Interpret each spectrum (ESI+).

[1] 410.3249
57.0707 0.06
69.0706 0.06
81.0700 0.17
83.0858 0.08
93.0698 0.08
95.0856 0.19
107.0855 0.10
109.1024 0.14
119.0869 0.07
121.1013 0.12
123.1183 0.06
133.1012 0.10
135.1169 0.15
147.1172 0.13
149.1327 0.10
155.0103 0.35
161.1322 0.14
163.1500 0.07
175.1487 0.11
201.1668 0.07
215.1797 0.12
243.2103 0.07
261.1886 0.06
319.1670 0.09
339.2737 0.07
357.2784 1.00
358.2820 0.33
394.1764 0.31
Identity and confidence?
Likely Deoxycholic acid, CC(CCC(=O)O)C1CCC2C3CCC4CC(O)CCC4(C)C3CC(O)C12C or a close isomer (C24H40O4, [M+NH4]+). Likely class: Steroids and steroid derivatives. (p = 0.81). Elutes at 4.8 min.
Ranked candidates for C24H40O4 [M+NH4]+: Deoxycholic acid, CC(CCC(=O)O)C1CCC2C3CCC4CC(O)CCC4(C)C3CC(O)C12C (39%); Hyodeoxycholic acid, CC(CCC(=O)O)C1CCC2C3CC(O)C4CC(O)CCC4(C)C3CCC12C (8%); ChenoDeoxyCholic acid, CC(CCC(=O)O)C1CCC2C3C(O)CC4CC(O)CCC4(C)C3CCC12C (8%); CC(CCC(=O)O)C1CCC2C3CCC4CC(O)CCC4(C)C3C(O)CC12C (4%); 11beta,12beta-Dihydroxy-5beta-cholan-24-oic Acid, CC(CCC(=O)O)C1CCC2C3CCC4CCCCC4(C)C3C(O)C(O)C12C (4%); none of these (37%)
Peaks: m/z 357.2784 C24H37O2+ (2 H2O + NH3 lost); m/z 215.1797 C16H23+; m/z 175.1487 C13H19+; m/z 161.1322 C12H17+; m/z 149.1327 C11H17+; m/z 147.1172 C11H15+; m/z 135.1169 C10H15+; m/z 133.1012 C10H13+; m/z 121.1013 C9H13+; m/z 107.0855 C8H11+; m/z 95.0856 C7H11+; m/z 93.0698 C7H9+; m/z 83.0858 C6H11+; m/z 81.0700 C6H9+; m/z 69.0706 C5H9+; m/z 57.0707 C4H9+

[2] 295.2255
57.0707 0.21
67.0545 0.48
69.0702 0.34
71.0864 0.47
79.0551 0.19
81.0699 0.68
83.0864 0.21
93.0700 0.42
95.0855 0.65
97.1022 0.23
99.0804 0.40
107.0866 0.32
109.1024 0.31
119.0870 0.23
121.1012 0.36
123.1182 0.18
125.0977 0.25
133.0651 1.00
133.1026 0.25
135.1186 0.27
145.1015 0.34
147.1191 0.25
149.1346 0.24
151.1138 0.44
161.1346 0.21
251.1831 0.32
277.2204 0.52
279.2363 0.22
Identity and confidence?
Ion C18H31O3+, likely [M+H]+ of C18H30O3; structure open. A better scan would help confirm this. (p = 0.87). Elutes at 4.8 min.
Peaks: m/z 145.1015 C11H13+; m/z 133.0651 C9H9O+; m/z 121.1012 C9H13+; m/z 99.0804 C6H11O+; m/z 97.1022 C7H13+; m/z 95.0855 C7H11+; m/z 93.0700 C7H9+; m/z 83.0864 C6H11+; m/z 81.0699 C6H9+; m/z 79.0551 C6H7+; m/z 71.0864 C5H11+; m/z 69.0702 C5H9+; m/z 67.0545 C5H7+; m/z 57.0707 C4H9+

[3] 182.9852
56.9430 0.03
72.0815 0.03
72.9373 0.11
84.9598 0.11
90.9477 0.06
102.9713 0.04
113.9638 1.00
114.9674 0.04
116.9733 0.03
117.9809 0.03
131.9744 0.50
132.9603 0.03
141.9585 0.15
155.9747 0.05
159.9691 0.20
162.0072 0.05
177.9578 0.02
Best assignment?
Likely inorganic or metal-containing ion. (p = 0.80). Elutes at 4.7 min.

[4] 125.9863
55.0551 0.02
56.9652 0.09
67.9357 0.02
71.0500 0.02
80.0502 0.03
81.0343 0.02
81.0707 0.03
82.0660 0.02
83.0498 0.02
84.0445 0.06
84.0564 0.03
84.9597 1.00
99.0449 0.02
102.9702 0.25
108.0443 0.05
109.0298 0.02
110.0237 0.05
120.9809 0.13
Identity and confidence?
Likely calcium adduct ion: CaC3H4NO2+. (p = 0.65). Elutes at 4.6 min.

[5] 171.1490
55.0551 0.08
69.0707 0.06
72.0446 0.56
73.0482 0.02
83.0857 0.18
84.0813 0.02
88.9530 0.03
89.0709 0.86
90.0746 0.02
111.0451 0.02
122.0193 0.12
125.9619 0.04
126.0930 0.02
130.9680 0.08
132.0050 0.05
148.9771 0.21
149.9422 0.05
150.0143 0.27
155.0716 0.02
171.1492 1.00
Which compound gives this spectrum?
Tentatively 3-Cyclohexyl-1,1-dimethylurea, CN(C)C(=O)NC1CCCCC1 (C9H18N2O, [M+H]+). Likely class: Organic carbonic acids and derivatives. (p = 0.63). Elutes at 4.5 min.
Ranked candidates for C9H18N2O [M+H]+: 3-Cyclohexyl-1,1-dimethylurea, CN(C)C(=O)NC1CCCCC1 (63%); none of these (37%)
Peaks: m/z 171.1492 C9H19N2O+ precursor; m/z 89.0709 C3H9N2O+ (C6H10 lost); m/z 83.0857 C6H11+ (C3H8N2O lost); m/z 72.0446 C3H6NO+ (C6H13N lost); m/z 69.0707 C5H9+; m/z 55.0551 C4H7+

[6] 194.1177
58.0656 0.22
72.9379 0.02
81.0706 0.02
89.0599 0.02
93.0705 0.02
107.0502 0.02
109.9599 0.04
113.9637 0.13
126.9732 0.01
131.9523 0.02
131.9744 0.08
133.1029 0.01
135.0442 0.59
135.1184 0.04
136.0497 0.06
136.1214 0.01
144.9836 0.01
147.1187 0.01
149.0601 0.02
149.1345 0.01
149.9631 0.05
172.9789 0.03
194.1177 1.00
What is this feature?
Ion C11H16NO2+, likely [M+H]+ of C11H15NO2; structure open. (p = 0.82). Elutes at 4.5 min.
Peaks: m/z 194.1177 C11H16NO2+ precursor; m/z 135.0442 C8H7O2+ (C3H9N lost); m/z 58.0656 C3H8N+

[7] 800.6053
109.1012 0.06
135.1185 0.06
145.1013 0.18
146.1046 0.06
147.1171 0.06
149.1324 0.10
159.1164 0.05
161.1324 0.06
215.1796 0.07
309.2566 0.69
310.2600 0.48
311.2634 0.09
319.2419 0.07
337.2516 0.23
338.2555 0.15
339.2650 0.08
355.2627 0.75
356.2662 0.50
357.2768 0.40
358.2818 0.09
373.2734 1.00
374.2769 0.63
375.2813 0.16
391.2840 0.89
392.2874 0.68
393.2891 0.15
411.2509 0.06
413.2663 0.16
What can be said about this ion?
Tentative composition C48H82NO8+. Another ion of the same compound would help confirm this. (p = 0.71). Elutes at 4.9 min.
Peaks: m/z 413.2663 C26H37O4+; m/z 411.2509 C26H35O4+; m/z 391.2840 C24H39O4+; m/z 373.2734 C24H37O3+; m/z 357.2768 C24H37O2+; m/z 355.2627 C24H35O2+; m/z 338.2555 C16H36NO6+; m/z 337.2516 C24H33O+; m/z 319.2419 C24H31+; m/z 309.2566 C23H33+; m/z 215.1796 C16H23+; m/z 161.1324 C12H17+; m/z 159.1164 C12H15+; m/z 149.1324 C11H17+; m/z 147.1171 C11H15+; m/z 145.1013 C11H13+; m/z 109.1012 C8H13+

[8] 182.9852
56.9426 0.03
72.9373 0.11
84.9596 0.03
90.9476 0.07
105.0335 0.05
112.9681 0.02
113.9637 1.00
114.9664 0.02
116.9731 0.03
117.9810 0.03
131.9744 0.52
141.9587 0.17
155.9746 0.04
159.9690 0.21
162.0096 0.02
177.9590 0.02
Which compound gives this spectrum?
Likely inorganic or metal-containing ion. (p = 0.80). Elutes at 5.0 min.

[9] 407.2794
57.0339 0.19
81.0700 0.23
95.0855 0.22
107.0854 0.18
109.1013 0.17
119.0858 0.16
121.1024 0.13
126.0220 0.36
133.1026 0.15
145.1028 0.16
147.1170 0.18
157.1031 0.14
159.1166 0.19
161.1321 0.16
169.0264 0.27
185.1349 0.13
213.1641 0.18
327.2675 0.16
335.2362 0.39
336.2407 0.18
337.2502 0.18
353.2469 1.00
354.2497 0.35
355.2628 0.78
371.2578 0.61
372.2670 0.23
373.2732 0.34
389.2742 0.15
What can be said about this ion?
Ion C24H39O5+, likely [M+H]+ of C24H38O5; structure open. Likely class: Steroids and steroid derivatives. (p = 0.87). Elutes at 4.7 min.
Ranked candidates for C24H38O5 [M+H]+: 3-Dehydrocholic acid, CC(CCC(=O)O)C1CCC2C3C(O)CC4CC(=O)CCC4(C)C3CC(O)C12C (18%); 6alpha,7alpha-Dihydroxy-3-oxo-5beta-cholan-24-oic Acid, CC(CCC(=O)O)C1CCC2C3C(O)C(O)C4CC(=O)CCC4(C)C3CCC12C (8%); CC(CCC(=O)O)C1CCC2C3C(O)CC4CC(O)CCC4(C)C3C(=O)CC12C (4%); CC(CCC(=O)O)C1CC(=O)C2C3CCC4CC(O)CCC4(C)C3CC(O)C12C (3%); none of these (67%)
Peaks: m/z 372.2670 C24H36O3+•; m/z 371.2578 C24H35O3+ (2 H2O lost); m/z 353.2469 C24H33O2+ (3 H2O lost); m/z 335.2362 C24H31O+ (H8O4 lost); m/z 327.2675 C23H35O+ (CH4O4 lost); m/z 213.1641 C16H21+; m/z 161.1321 C12H17+; m/z 159.1166 C12H15+; m/z 147.1170 C11H15+; m/z 119.0858 C9H11+; m/z 109.1013 C8H13+; m/z 107.0854 C8H11+; m/z 95.0855 C7H11+; m/z 81.0700 C6H9+; m/z 57.0339 C3H5O+

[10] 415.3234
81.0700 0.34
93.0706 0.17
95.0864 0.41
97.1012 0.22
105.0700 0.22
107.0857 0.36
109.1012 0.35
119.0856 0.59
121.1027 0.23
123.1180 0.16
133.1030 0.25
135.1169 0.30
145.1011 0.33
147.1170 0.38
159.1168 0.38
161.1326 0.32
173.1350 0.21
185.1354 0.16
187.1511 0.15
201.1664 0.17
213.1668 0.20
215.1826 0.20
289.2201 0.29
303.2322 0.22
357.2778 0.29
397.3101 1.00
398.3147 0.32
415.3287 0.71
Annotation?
By mass alone: 161.1326 C12H17+, 159.1168 C12H15+, 147.1170 C11H15+, 145.1011 C11H13+, 135.1169 C10H15+, 119.0856 C9H11+, 109.1012 C8H13+, 107.0857 C8H11+, 105.0700 C8H9+, 97.1012 C7H13+, 95.0864 C7H11+, 93.0706 C7H9+, 81.0700 C6H9+. Elutes at 4.8 min.

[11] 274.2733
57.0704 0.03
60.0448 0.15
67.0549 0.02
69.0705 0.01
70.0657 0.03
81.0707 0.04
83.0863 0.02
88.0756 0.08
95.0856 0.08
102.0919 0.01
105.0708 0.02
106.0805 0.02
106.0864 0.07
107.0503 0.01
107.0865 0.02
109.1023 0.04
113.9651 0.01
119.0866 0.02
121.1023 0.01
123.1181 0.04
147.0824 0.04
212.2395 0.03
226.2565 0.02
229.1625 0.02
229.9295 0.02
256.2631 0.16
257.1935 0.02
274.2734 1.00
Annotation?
Tentatively Lauryldiethanolamine, CCCCCCCCCCCCN(CCO)CCO or a related isomer (C16H35NO2, [M+H]+). (p = 0.56). Elutes at 4.8 min.
Ranked candidates: Lauryldiethanolamine, CCCCCCCCCCCCN(CCO)CCO as [M+H]+ (56%); Palmitic acid, CCCCCCCCCCCCCCCC(=O)O as [M+NH4]+ (7%); none of these (37%)
Peaks: m/z 274.2734 C16H36NO2+ precursor; m/z 256.2631 C16H34NO+ (H2O lost); m/z 106.0864 C4H12NO2+; m/z 102.0919 C5H12NO+; m/z 95.0856 C7H11+; m/z 88.0756 C4H10NO+; m/z 83.0863 C6H11+; m/z 81.0707 C6H9+; m/z 70.0657 C4H8N+; m/z 69.0705 C5H9+; m/z 67.0549 C5H7+; m/z 60.0448 C2H6NO+; m/z 57.0704 C4H9+

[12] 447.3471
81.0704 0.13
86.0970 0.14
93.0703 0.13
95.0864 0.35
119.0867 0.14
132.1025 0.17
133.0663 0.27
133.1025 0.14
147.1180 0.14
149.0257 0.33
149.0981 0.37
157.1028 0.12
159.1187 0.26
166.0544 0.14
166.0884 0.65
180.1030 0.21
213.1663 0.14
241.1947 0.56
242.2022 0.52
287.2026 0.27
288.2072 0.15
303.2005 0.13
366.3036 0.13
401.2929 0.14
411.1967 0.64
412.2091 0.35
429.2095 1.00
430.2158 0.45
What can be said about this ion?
By mass alone: 132.1025 C6H14NO2+, 95.0864 C7H11+, 93.0703 C7H9+, 86.0970 C5H12N+, 81.0704 C6H9+. Elutes at 5.1 min.

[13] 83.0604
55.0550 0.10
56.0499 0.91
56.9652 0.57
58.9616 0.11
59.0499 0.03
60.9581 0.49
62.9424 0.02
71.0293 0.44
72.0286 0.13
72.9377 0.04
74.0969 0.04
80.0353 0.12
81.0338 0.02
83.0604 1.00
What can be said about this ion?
Composition C4H7N2+; not identified further. A better scan would help confirm this. Elutes at 4.6 min.

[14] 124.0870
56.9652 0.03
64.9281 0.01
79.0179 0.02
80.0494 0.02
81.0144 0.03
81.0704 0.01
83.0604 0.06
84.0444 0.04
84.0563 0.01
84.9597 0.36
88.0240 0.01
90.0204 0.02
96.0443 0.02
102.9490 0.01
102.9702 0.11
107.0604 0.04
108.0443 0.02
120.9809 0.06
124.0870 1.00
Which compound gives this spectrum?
Tentative composition C6H10N3+. This spectrum alone may not be enough to confirm it. Elutes at 4.8 min.

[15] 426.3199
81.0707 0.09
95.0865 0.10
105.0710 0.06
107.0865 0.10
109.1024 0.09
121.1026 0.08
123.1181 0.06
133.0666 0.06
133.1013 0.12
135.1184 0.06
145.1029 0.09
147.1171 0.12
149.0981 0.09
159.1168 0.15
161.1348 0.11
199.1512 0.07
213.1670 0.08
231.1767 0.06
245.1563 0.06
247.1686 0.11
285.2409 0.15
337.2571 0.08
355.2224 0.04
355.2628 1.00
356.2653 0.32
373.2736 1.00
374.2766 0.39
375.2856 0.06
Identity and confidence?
Tentatively cholic acid, CC(CCC(=O)O)C1CCC2C3C(O)CC4CC(O)CCC4(C)C3CC(O)C12C or a related isomer (C24H40O5, [M+NH4]+). Likely class: Steroids and steroid derivatives. A better scan would help confirm this. (p = 0.55). Elutes at 4.9 min.
Peaks: m/z 373.2736 C24H37O3+ (2 H2O + NH3 lost); m/z 355.2628 C24H35O2+ (H9NO3 lost); m/z 285.2409 C17H33O3+; m/z 159.1168 C12H15+; m/z 147.1171 C11H15+; m/z 133.1013 C10H13+; m/z 107.0865 C8H11+; m/z 95.0865 C7H11+; m/z 81.0707 C6H9+

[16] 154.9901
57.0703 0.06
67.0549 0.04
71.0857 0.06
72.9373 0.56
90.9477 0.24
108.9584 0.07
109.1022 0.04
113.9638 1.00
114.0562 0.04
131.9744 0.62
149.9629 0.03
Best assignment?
Likely inorganic or metal-containing ion. (p = 0.80). Elutes at 4.5 min.

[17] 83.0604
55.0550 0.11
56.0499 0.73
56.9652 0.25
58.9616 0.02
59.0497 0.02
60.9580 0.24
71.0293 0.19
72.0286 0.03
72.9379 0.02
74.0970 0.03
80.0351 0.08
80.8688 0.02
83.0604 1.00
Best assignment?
Tentatively Fomepizole, Cc1cn[nH]c1 (C4H6N2, [M+H]+). Elutes at 5.0 min.

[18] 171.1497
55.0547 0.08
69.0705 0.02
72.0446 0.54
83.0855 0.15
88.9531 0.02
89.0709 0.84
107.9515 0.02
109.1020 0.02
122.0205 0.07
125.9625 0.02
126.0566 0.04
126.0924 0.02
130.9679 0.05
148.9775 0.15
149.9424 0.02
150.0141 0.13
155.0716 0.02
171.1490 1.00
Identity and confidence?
Tentatively 3-Cyclohexyl-1,1-dimethylurea, CN(C)C(=O)NC1CCCCC1 (C9H18N2O, [M+H]+). (p = 0.62). Elutes at 4.9 min.
Ranked candidates for C9H18N2O [M+H]+: 3-Cyclohexyl-1,1-dimethylurea, CN(C)C(=O)NC1CCCCC1 (62%); none of these (38%)
Peaks: m/z 171.1490 C9H19N2O+ precursor; m/z 89.0709 C3H9N2O+ (C6H10 lost); m/z 83.0855 C6H11+ (C3H8N2O lost); m/z 72.0446 C3H6NO+ (C6H13N lost); m/z 55.0547 C4H7+

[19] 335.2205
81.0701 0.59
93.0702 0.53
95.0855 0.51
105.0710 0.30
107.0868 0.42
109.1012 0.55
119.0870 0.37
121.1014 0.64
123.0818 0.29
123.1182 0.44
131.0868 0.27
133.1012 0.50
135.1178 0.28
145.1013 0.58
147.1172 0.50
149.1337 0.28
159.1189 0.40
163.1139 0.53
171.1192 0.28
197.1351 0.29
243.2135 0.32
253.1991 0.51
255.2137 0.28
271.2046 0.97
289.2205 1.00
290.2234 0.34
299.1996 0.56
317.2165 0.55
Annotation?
Neutral losses: 2 H2O to 299.1996, CH2O2 + H2O to 271.2046. By mass alone: 147.1172 C11H15+, 145.1013 C11H13+, 133.1012 C10H13+, 121.1014 C9H13+, 109.1012 C8H13+, 95.0855 C7H11+, 93.0702 C7H9+, 81.0701 C6H9+. Elutes at 4.7 min.

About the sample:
Sample origin: Mus musculus
Instrument: Q-Exactive
Preparation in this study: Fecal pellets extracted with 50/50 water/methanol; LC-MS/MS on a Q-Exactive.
Genotype: LDLR knockout
Latitude and longitude as deposited: 32.84 N, 117.26 W
Cage: 2
Treatment: intermittent hypoxia (IHH)
Extract: 50/50 water/methanol
Medium: high-fat diet
Setting: In chamber
Material: feces
Dose: 8 weeks
Time: collection 9
Study: Mouse Fecal Metabolites
Repository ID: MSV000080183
